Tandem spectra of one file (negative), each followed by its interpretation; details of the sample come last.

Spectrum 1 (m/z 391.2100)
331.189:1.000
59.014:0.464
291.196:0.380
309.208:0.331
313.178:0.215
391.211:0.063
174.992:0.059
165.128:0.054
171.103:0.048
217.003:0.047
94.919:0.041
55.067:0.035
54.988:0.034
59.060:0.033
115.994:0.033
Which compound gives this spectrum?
Neutral losses: C2H4O2 to 331.189. By mass alone: 59.014 C2H3O2-. Energy setting: 27.5.

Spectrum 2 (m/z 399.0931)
85.029:1.000 C4H5O2-
129.019:0.290 C5H5O4-
205.035:0.280 C7H9O7-
111.009:0.252 C5H3O3-
57.034:0.215 C3H5O-
223.046:0.154 C7H11O8-
134.037:0.126 C8H6O2-•
101.024:0.092 C4H5O3-
193.051:0.082 C10H9O4-
399.093:0.080 C17H19O11- precursor
83.014:0.063 C4H3O2-
What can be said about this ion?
Tentatively COc1cc(C=CC(=O)OC(C(=O)O)C(O)C(OC)C(O)C(=O)O)ccc1O or a related isomer (C17H20O11, [M-H]-). (p = 0.52). Energy setting: 27.5.
Structure candidates for C17H20O11 [M-H]-, most likely first: COc1cc(C=CC(=O)OC(C(=O)O)C(O)C(OC)C(O)C(=O)O)ccc1O (0.23); none of these (0.77)

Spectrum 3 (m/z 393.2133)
59.014:1.000 C2H3O2-
Best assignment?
C18H33O9-; most likely C18H34O9 as [M-H]-. No structure assigned. (p = 0.75). Energy setting: 27.5.
Structure candidates, most likely first: CCC(C)COCC1OC(OCC(C)C)C(OC(C)=O)C(O)C1O as [M+HCOO]- (0.07); CC(C)(C)OC(=O)CCOCCOCCOCCOCCOCCC(=O)O as [M-H]- (0.03); none of these (0.90)

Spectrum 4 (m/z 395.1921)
59.014:1.000 C2H3O2-
Annotation?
Ion formula probably C17H31O10-. (p = 0.83). Energy setting: 27.5.

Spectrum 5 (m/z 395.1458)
395.146:1.000 C18H23N2O8- precursor
88.040:0.521 C3H6NO2-
84.045:0.324 C4H6NO-
135.045:0.299 C8H7O2-
279.134:0.250
125.072:0.201 C6H9N2O-
71.014:0.194 C3H3O2-
115.003:0.180 C4H3O4-
121.029:0.131 C7H5O2-
264.111:0.130
280.119:0.128 C14H18NO5-
132.030:0.110 C4H6NO4-
102.056:0.079 C4H8NO2-
248.093:0.075 C13H14NO4-
126.056:0.074 C6H8NO2-
143.082:0.071 C6H11N2O2-
265.120:0.024 C13H17N2O4-
262.108:0.021 C14H16NO4-
261.124:0.019
163.041:0.018
246.102:0.018
351.157:0.018
58.030:0.016
Identity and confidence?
Ion formula probably C18H23N2O8-. (p = 0.52). Energy setting: 27.5.

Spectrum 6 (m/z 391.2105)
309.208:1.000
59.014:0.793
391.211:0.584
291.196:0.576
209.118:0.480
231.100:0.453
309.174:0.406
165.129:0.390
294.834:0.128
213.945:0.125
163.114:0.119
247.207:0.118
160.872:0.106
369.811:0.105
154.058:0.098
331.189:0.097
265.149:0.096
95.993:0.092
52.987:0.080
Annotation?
By mass alone: 165.129 C11H17O-, 163.114 C11H15O-, 59.014 C2H3O2-. Energy setting: 27.5.

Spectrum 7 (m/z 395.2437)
59.014:1.000 C2H3O2- acetate or sugar cross-ring ion
395.244:0.811 C22H35O6- precursor
277.181:0.216 C17H25O3- (*OC(=O)CCc1cc(C(C)(C)C)c(O)c(C(C)(C)C)c1)
135.066:0.212 C5H11O4- (*OCC(CO)(CO)CO)
87.045:0.035
Annotation?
[M-H]- of C22H36O6, probably CC(C)(C)c1cc(CCC(=O)OCC(CO)(CO)CO)cc(C(C)(C)C)c1O. (p = 0.73). Energy setting: 27.5.
Structure candidates for C22H36O6 [M-H]-, most likely first: CC(C)(C)c1cc(CCC(=O)OCC(CO)(CO)CO)cc(C(C)(C)C)c1O (0.73); CCCCc1cc(CCC(=O)OCC(CO)(CO)CO)cc(CCCC)c1O (0.03); none of these (0.24)

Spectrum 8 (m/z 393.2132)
59.014:1.000 C2H3O2-
61.989:0.040
Which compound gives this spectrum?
C18H33O9-; most likely C18H34O9 as [M-H]-. No structure assigned. (p = 0.79). Energy setting: 27.5.
Structure candidates, most likely first: CCC(C)COCC1OC(OCC(C)C)C(OC(C)=O)C(O)C1O as [M+HCOO]- (0.10); CC(C)(C)OC(=O)CCOCCOCCOCCOCCOCCC(=O)O as [M-H]- (0.04); none of these (0.86)

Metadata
Study organism: Selaginella moellendorffii
Instrument: Q Exactive
Title: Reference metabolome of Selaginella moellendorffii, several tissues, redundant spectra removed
